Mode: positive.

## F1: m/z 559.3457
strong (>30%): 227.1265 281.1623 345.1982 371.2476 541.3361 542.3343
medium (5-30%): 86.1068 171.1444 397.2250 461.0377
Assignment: Neutral losses: H2O to 541.3361. RT = 6.5 min

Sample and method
Organism: Homo sapiens
Mass spectrometer: maXis
Preparation in this study: Skin swabs extracted; C18 reversed-phase LC-MS/MS, positive mode, maXis qTOF.
Method: C18 reversed-phase, positive mode, maXis
Material: skin swab
Title: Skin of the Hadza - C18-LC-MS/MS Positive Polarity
Keywords: food, honey, plants, environment
Repository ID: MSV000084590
